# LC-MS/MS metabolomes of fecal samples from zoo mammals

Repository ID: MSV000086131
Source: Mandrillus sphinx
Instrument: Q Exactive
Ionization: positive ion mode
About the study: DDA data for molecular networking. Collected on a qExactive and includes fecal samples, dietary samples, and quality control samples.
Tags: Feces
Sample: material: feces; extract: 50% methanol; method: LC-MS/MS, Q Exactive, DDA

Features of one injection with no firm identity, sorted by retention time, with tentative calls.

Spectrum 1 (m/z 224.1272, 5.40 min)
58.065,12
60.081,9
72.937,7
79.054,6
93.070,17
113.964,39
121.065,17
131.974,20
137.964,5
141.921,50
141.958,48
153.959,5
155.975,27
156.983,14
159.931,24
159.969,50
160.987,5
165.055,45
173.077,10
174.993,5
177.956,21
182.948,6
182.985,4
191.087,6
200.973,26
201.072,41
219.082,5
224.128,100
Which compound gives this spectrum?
Ion formula probably C12H18NO3+. The call may need more than this one scan. Much of the strong signal is not assigned to this ion.

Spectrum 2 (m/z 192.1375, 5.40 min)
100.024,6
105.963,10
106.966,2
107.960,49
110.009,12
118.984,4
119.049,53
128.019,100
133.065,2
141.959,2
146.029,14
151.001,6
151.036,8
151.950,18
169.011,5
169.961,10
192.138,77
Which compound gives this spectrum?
Ion formula C12H18NO+; adduct and structure open. Much of the strong signal is not assigned to this ion.

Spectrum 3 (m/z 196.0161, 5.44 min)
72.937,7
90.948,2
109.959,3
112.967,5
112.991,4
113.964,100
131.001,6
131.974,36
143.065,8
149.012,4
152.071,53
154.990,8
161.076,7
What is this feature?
Likely iron adduct ion: FeC6H10N3O+.

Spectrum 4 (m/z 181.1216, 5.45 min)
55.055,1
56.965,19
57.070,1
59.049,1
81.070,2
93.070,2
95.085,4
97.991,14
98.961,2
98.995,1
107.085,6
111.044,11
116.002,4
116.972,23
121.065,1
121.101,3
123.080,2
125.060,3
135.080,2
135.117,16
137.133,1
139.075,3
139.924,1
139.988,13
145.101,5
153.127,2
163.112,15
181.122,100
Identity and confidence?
C11H17O2+; most likely C11H16O2 as [M+H]+. No structure assigned.

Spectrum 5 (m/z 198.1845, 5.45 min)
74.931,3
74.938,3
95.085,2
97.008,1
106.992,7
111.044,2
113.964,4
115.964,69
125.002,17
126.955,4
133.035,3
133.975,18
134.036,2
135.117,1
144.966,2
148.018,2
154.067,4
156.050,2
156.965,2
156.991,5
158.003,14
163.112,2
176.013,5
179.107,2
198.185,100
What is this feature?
Ion formula probably C12H24NO+. This scan alone may not settle the call. Much of the strong signal is not assigned to this ion.

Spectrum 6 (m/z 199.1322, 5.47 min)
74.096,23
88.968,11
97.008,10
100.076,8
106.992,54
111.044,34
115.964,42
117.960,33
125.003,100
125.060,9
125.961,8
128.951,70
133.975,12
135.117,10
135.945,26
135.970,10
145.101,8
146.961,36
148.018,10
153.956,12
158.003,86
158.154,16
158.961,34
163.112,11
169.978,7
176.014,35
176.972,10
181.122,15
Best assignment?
C11H19O3+; most likely C11H18O3 as [M+H]+. No structure assigned. Much of the strong signal is not assigned to this ion.

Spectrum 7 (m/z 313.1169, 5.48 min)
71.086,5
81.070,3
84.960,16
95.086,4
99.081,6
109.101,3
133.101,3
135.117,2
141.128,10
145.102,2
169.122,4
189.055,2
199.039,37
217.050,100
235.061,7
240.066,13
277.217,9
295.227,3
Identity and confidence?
Formula candidates: C17H17N2O4+, score 0.50. Fragments with one fitting formula: 99.081 C6H11O+, 71.086 C5H11+.

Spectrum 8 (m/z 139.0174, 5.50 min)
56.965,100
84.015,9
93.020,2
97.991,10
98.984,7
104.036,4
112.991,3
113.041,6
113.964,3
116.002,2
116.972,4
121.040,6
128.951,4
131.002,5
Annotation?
Likely calcium adduct ion: CaC4H7N2O+.

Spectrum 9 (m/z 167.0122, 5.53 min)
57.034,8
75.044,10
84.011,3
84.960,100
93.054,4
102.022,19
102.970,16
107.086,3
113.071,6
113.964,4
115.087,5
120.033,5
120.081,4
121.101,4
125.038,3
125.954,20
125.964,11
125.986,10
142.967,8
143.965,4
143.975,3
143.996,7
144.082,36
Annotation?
Likely calcium adduct ion: CaC5H7N2O2+.

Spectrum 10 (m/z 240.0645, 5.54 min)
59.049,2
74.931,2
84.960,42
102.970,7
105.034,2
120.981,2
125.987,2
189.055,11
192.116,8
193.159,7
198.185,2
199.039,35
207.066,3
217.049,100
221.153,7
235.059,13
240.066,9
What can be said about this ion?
Likely calcium adduct ion: CaC8H14N3O3+.

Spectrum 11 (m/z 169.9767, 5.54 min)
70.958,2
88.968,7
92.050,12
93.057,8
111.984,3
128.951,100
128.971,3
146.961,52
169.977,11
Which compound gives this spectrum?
Likely inorganic or metal-containing ion.

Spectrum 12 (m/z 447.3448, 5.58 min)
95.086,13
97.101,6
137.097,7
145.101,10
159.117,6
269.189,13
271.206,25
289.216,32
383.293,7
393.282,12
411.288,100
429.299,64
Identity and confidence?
Ion formula probably C28H47O4+. This scan alone may not settle the call. Much of the strong signal is not assigned to this ion.

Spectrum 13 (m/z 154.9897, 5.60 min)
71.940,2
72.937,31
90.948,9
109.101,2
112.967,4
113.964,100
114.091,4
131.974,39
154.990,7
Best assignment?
Likely inorganic or metal-containing ion.

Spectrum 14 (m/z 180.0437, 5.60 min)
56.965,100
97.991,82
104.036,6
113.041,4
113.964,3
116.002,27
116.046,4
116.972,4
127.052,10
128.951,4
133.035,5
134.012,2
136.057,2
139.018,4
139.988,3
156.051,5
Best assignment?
Likely calcium adduct ion: CaC6H10N3O+.

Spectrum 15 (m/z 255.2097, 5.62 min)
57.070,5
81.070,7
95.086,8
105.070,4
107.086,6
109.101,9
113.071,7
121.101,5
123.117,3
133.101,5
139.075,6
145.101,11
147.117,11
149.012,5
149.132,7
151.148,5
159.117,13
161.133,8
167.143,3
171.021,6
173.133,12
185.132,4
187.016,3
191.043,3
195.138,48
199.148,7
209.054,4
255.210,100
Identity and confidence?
Ion formula C19H27+; adduct and structure open.

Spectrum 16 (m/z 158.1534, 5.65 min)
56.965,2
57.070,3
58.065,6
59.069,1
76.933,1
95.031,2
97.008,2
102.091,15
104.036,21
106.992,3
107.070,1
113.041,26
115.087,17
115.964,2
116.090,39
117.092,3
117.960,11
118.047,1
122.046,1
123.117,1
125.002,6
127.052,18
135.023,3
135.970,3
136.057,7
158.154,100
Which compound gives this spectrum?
Ion formula probably C9H20NO+. Much of the strong signal is not assigned to this ion.

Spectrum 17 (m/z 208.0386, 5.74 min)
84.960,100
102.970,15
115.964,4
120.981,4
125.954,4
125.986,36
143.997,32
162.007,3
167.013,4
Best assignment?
Likely calcium adduct ion: CaC7H10N3O2+.

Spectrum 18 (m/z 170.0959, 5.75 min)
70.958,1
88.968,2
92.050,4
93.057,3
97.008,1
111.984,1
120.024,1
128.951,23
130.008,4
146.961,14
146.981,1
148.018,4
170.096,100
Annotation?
Ion formula probably C12H12N+.

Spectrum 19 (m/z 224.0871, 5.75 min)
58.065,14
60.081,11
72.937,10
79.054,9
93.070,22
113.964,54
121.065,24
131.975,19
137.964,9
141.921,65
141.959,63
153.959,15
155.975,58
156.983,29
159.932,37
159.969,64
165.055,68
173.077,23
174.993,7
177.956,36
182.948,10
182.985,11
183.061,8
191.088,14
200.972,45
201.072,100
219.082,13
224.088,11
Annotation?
Fragments with one fitting formula: 121.065 C8H9O+, 93.070 C7H9+, 79.054 C6H7+, 58.065 C3H8N+.
